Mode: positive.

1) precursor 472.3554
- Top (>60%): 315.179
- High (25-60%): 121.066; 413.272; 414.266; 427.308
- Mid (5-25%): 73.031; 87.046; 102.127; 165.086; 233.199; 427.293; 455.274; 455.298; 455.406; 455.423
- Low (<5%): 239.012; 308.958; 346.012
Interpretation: Fragments with one fitting formula: 121.066 C8H9O+, 102.127 C6H16N+. Elutes at 16.7 min.

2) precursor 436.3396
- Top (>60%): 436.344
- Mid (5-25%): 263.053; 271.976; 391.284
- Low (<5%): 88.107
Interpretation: Best ion formula, uncertain: C26H46NO4+. Elutes at 13.8 min.

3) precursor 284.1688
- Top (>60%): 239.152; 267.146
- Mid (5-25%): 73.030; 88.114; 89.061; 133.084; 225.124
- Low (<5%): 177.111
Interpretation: Fragments with one fitting formula: 73.030 C3H5O2+. Elutes at 18.3 min.

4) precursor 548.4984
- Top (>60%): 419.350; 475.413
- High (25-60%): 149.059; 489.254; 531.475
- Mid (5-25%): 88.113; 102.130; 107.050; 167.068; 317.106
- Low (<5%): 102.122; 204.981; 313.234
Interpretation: Likely Irganox 1076, CCCCCCCCCCCCCCCCCCOC(=O)CCc1cc(C(C)(C)C)c(O)c(C(C)(C)C)c1 or a close isomer (C35H62O3, [M+NH4]+). Elutes at 14.3 min.
Assigned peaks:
107.050: C7H7O+
149.059: C9H9O2+
419.350: C27H47O3+ (C8H19N lost)
475.413: C31H55O3+ (C4H11N lost)
531.475: C35H63O3+ (NH3 lost)
Chance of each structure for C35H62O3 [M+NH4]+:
Irganox 1076, CCCCCCCCCCCCCCCCCCOC(=O)CCc1cc(C(C)(C)C)c(O)c(C(C)(C)C)c1 0.37
octadecyl 3-(2,3-ditert-butyl-4-hydroxyphenyl)propanoate, CCCCCCCCCCCCCCCCCCOC(=O)CCc1ccc(O)c(C(C)(C)C)c1C(C)(C)C 0.03
none of these 0.60

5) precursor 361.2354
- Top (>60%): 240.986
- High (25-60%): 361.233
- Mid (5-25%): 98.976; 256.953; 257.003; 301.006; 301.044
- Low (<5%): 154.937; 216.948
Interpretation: Best ion formula, uncertain: C20H34NaO4+. This ion alone may not settle the call. Much of the strong signal is not assigned to this ion. Elutes at 18.3 min.

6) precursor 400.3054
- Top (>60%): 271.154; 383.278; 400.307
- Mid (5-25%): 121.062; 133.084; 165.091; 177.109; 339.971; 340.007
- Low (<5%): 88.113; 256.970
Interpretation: [M+NH4]+ of C22H38O5; a weak lead is Triton X-45(n=4), CC(C)(C)CC(C)(C)c1ccc(OCCOCCOCCOCCO)cc1 or something close to it. Class: Benzene and substituted derivatives. Elutes at 18.1 min.
Assigned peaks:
165.091: C10H13O2+
271.154: C14H23O5+ (C8H19N lost)
383.278: C22H39O5+ (NH3 lost)
400.307: C22H42NO5+ (precursor)
Chance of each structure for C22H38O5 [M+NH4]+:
Triton X-45(n=4), CC(C)(C)CC(C)(C)c1ccc(OCCOCCOCCOCCO)cc1 0.39
CCCCCC(C)(C)c1ccc(OCCOCCOCCOCCO)cc1 0.03
none of these 0.58

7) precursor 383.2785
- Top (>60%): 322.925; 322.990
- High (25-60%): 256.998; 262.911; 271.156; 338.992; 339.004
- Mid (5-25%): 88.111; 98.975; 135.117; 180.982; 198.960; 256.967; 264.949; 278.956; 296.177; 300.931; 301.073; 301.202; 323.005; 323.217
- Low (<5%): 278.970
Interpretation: Fragments with one fitting formula: 135.117 C10H15+, 88.111 C5H14N+. Elutes at 16.3 min.

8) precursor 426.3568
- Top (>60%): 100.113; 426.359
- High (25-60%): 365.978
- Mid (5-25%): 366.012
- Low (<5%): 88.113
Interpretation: Best ion formula, uncertain: C25H48NO4+. A better scan would help confirm this. Elutes at 18.3 min.

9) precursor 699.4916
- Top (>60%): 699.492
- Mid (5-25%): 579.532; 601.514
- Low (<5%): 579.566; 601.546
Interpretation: C37H73NaO8P+; most likely C37H73O8P as [M+Na]+. No structure assigned. A better scan would help confirm this. Elutes at 14.4 min.
Assigned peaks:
579.532: C35H72NaO4+ (C2HO4P lost)
601.514: C37H70NaO4+ (H3PO4 lost)
699.492: C37H73NaO8P+ (precursor)

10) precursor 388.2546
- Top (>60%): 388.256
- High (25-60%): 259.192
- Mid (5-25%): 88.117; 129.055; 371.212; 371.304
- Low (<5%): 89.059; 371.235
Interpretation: Fragments with one fitting formula: 129.055 C6H9O3+, 89.059 C4H9O2+. Elutes at 18.6 min.

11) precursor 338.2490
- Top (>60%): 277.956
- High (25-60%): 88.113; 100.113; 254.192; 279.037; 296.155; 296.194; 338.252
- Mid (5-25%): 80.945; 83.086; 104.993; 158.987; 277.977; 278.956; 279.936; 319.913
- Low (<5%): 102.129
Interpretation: Fragments with one fitting formula: 100.113 C6H14N+, 88.113 C5H14N+, 83.086 C6H11+. Elutes at 16.7 min.

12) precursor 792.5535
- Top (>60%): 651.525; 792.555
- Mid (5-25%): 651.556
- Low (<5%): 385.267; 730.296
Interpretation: Best ion formula, uncertain: C45H79NO8P+. Class: Glycerophospholipids. Elutes at 17.9 min.

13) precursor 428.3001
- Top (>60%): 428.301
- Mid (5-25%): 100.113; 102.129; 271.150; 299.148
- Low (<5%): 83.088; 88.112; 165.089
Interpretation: Fragments with one fitting formula: 100.113 C6H14N+, 88.112 C5H14N+. Elutes at 18.1 min.

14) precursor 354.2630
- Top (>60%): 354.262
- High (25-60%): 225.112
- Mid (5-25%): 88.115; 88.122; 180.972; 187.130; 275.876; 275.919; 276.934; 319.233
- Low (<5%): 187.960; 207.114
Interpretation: Best ion formula, uncertain: C20H36NO4+. Elutes at 18.6 min.

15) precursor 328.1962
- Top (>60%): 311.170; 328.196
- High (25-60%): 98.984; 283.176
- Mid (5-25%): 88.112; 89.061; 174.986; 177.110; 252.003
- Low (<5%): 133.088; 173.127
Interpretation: [M+NH4]+ of C13H26O8; a weak lead is O=COCCOCCOCCOCCOCCOCCO or something close to it. Elutes at 14.2 min.
Assigned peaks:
89.061: C4H9O2+
283.176: C12H27O7+ (CH3NO lost)
311.170: C13H27O8+ (NH3 lost)
328.196: C13H30NO8+ (precursor)
Chance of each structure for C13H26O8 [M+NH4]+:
O=COCCOCCOCCOCCOCCOCCO 0.40
none of these 0.60

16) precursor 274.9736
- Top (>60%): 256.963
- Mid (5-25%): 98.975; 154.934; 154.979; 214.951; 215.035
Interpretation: Likely inorganic or metal-containing ion. Elutes at 18.4 min.

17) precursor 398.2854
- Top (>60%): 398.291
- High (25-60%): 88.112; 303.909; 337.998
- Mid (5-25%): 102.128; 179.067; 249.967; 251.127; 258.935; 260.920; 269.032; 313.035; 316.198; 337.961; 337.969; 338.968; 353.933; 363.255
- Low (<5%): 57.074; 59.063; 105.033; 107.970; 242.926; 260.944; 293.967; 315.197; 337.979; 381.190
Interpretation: Fragments with one fitting formula: 102.128 C6H16N+, 88.112 C5H14N+. Elutes at 14.3 min.

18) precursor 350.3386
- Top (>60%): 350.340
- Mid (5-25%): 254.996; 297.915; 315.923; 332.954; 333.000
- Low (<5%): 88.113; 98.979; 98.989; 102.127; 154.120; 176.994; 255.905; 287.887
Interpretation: Fragments with one fitting formula: 102.127 C6H16N+, 88.113 C5H14N+. Elutes at 15.3 min.

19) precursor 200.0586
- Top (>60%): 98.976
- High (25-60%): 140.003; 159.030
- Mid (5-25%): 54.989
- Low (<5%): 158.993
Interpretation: Likely calcium adduct ion: CaC7H14NO3+. Elutes at 18.0 min.

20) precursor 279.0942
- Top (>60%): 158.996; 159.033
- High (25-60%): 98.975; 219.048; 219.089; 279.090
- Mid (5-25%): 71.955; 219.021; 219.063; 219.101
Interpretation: Likely metal adduct ion. Elutes at 17.9 min.

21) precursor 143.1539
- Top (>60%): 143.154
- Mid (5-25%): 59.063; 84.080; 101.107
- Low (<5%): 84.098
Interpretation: C8H19N2+; most likely C8H18N2 as [M+H]+. No structure assigned. Class: Organonitrogen compounds. Elutes at 18.1 min.
Assigned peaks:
84.080: C5H10N+ (C3H9N lost)
101.107: C5H13N2+ (C3H6 lost)
143.154: C8H19N2+ (precursor)
Chance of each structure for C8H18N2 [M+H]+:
N,N'-di(propan-2-yl)ethene-1,2-diamine, CC(C)NC=CNC(C)C 0.06
N,N'-di(propan-2-yl)ethanimidamide, CC(=NC(C)C)NC(C)C 0.06
none of these 0.88

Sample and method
Source: Rattus norvegicus
Strain: low capacity runner (LCR)
Method: positive mode
Treatment: rest (no exercise)
Material: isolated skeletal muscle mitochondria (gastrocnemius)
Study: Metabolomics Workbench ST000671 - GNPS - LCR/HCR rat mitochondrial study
Tags: Metabolomics Workbench, ST000671, MS analysis
MassIVE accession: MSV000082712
